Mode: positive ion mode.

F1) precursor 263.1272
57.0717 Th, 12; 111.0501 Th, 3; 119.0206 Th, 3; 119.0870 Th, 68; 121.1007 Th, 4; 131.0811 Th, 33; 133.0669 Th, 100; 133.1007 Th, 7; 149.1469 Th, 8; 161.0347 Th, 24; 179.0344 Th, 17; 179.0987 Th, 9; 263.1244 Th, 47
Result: Composition C15H19O4+; not identified further. This ion alone may not settle the call. Some main peaks are unassigned, so the spectrum may be mixed. RT = 43 s

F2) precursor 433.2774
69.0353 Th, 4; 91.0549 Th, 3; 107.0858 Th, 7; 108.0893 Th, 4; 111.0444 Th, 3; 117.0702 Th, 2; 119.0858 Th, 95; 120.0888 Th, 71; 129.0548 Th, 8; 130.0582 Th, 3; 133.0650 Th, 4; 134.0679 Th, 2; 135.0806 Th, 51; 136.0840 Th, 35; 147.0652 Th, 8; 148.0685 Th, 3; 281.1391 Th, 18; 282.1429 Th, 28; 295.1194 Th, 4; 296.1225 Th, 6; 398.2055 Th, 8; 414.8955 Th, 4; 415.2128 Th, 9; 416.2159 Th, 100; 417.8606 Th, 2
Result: By mass alone: 119.0858 C9H11+, 107.0858 C8H11+. No formula scored well. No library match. RT = 36 s

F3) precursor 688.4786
119.0859 Th, 12 "C9H11+"; 133.0642 Th, 5 "C9H9O+"; 135.0804 Th, 34 "C9H11O+"; 145.1035 Th, 3; 147.0627 Th, 4; 147.1135 Th, 4; 171.0779 Th, 2; 171.1160 Th, 3; 175.0579 Th, 2; 177.0922 Th, 3; 199.1122 Th, 2; 212.2334 Th, 4; 274.2711 Th, 88; 281.1426 Th, 13 "C18H19NO2+•"; 295.1107 Th, 2; 309.1387 Th, 4; 415.2126 Th, 91 "C24H31O6+"; 437.1959 Th, 4; 438.2140 Th, 3; 443.2047 Th, 62; 443.2565 Th, 2; 460.2691 Th, 100 "C26H38NO6+"; 460.3287 Th, 10 "C24H46NO7+"; 688.4846 Th, 16 "C40H66NO8+ precursor"
Result: Ion formula probably C40H66NO8+. RT = 44 s

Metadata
Source: Mus musculus
This injection: time: 1 year old; material: retinal tissue; genotype: wild type
Project: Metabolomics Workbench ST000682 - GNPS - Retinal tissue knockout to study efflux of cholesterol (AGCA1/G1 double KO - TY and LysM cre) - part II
